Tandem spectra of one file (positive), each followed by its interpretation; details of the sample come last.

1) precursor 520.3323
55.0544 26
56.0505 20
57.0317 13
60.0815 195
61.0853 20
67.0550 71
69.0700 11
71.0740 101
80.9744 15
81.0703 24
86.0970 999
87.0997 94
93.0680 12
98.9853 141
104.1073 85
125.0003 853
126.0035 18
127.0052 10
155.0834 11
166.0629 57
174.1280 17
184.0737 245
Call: Best ion formula, uncertain: C22H50NO12+. The call may need more than this one scan. Elutes at 511 s.
Peak assignments: 67.0550 = C5H7+; 184.0737 = C9H12O4+•

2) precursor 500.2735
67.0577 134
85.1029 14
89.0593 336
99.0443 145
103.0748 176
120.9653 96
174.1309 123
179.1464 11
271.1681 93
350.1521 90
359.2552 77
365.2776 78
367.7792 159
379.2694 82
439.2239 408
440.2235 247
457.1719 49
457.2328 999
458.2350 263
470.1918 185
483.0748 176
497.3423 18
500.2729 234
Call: Probably LPE 18:2, C23H44NO7P, as [M+Na]+. Elutes at 520 s.

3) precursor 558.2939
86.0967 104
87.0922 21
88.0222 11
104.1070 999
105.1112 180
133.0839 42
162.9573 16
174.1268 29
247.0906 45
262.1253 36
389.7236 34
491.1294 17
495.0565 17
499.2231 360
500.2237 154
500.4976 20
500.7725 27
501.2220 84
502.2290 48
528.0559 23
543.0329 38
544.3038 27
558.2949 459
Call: Best ion formula, uncertain: C26H50KNO7P+. A better scan would help confirm this. Elutes at 524 s.
Peak assignments: 86.0967 = C5H12N+; 104.1070 = C5H14NO+; 558.2949 = precursor

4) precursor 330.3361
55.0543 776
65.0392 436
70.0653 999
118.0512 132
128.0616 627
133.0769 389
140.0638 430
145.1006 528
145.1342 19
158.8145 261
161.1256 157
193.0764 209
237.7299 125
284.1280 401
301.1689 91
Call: Best ion formula, uncertain: C20H44NO2+. Elutes at 525 s.

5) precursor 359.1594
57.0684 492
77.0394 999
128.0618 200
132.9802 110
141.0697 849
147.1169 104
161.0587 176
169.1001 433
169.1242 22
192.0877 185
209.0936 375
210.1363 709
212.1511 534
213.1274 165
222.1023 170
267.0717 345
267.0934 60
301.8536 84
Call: Small ions: 147.1169 C11H15+, 141.0697 C11H9+. No confident formula. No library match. Elutes at 528 s.

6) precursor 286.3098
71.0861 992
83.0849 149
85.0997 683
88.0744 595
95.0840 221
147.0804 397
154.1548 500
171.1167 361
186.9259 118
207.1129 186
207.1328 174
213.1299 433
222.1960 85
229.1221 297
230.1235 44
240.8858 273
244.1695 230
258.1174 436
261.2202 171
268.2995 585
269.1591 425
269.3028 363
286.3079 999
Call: Losses from the precursor: H2O to 268.2995. No confident formula. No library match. Elutes at 531 s.

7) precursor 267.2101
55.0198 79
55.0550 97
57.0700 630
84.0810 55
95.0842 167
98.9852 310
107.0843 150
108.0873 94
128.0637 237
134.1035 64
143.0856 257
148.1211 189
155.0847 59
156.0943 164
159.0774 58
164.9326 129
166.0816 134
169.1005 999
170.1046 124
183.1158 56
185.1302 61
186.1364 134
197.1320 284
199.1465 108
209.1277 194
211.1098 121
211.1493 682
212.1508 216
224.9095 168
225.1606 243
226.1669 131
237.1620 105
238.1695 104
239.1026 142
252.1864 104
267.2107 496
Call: Best ion formula, uncertain: C20H27+. Elutes at 533 s.

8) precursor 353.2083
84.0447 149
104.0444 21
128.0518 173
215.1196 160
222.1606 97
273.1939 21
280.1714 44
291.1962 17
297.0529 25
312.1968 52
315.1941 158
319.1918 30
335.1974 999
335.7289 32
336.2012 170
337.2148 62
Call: Losses from the precursor: H2O to 335.1974. Small ions: 84.0447 C4H6NO+. No confident formula. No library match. Elutes at 534 s.

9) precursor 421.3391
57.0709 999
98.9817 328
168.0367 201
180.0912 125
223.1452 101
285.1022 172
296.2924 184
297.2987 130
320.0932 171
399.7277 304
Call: Best ion formula, uncertain: C23H46N2NaO3+. A better scan would help confirm this. Elutes at 536 s.

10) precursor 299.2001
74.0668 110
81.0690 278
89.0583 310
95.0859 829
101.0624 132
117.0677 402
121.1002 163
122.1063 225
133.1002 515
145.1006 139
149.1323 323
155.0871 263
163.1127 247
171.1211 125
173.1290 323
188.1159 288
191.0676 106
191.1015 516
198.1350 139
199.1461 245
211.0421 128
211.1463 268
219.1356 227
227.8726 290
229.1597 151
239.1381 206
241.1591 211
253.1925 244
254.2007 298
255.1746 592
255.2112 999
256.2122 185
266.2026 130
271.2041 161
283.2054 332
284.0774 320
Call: Composition C20H27O2+; not identified further. Elutes at 541 s.

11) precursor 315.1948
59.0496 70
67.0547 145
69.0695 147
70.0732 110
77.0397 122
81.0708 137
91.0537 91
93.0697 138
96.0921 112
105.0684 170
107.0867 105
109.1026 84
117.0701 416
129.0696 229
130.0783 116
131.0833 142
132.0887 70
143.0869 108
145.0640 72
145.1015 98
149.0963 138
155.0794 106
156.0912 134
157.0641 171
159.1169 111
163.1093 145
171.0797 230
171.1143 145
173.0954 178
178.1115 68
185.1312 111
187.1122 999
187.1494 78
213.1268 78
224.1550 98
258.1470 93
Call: Tentatively CC(C)c1ccc2c(c1)C(=O)CC1C(C)(C(=O)O)CCCC21C or a related isomer (C20H26O3, [M+H]+). Elutes at 544 s.
Peak assignments: 59.0496 = C3H7O+; 67.0547 = C5H7+; 69.0695 = C5H9+; 81.0708 = C6H9+; 91.0537 = C7H7+; 93.0697 = C7H9+; 117.0701 = C9H9+; 129.0696 = C10H9+; 130.0783 = C10H10+•; 145.0640 = C10H9O+; 145.1015 = C11H13+; 149.0963 = C10H13O+; 157.0641 = C11H9O+; 159.1169 = C12H15+; 171.0797 = C12H11O+; 173.0954 = C12H13O+; 185.1312 = C14H17+; 187.1122 = C13H15O+; 213.1268 = C15H17O+
Ranked candidates for C20H26O3 [M+H]+: CC(C)c1ccc2c(c1)C(=O)CC1C(C)(C(=O)O)CCCC21C (43%); other (57%)

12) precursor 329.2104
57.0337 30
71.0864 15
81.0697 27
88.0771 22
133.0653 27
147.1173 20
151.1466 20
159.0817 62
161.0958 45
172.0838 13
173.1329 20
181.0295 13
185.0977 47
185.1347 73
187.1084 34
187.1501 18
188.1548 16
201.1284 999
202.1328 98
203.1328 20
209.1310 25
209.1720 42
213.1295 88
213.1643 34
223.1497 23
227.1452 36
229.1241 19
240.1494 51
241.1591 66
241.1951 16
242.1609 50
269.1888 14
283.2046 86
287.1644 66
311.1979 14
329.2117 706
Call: Composition C21H29O3+; not identified further. A better scan would help confirm this. Elutes at 545 s.

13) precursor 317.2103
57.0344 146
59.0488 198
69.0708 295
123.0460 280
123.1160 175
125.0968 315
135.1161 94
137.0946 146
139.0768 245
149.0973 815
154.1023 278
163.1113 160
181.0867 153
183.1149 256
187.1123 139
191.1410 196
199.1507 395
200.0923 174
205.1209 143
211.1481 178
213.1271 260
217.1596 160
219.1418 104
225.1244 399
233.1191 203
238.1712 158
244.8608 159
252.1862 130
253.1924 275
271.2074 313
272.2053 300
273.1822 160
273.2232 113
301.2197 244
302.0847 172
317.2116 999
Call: Best ion formula, uncertain: C20H29O3+. Elutes at 546 s.

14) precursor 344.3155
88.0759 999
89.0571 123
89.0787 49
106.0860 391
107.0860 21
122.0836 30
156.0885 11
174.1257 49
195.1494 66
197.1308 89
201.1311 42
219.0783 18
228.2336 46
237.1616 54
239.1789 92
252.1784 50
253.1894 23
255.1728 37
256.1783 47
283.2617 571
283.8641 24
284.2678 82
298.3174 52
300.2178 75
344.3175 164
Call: Best ion formula, uncertain: C20H42NO3+. A better scan would help confirm this. Elutes at 550 s.

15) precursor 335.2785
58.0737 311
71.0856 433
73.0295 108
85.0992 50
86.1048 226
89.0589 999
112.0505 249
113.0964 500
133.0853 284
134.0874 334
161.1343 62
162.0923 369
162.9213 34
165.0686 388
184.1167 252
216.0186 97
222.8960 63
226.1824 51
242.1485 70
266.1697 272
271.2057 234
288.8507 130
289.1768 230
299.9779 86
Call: Best ion formula, uncertain: C18H39O5+. Elutes at 554 s.

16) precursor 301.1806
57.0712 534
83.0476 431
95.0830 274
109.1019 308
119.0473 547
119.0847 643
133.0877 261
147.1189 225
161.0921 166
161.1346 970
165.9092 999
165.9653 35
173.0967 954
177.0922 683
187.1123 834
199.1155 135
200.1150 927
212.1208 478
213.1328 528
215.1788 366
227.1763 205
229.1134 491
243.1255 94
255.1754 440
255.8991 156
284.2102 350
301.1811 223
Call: Losses from the precursor: CH2O2 to 255.1754. No confident formula. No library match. Elutes at 555 s.

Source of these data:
Organism: Tolypocladium inflatum
MS platform: 6545 Q-TOF LC/MS
Preparation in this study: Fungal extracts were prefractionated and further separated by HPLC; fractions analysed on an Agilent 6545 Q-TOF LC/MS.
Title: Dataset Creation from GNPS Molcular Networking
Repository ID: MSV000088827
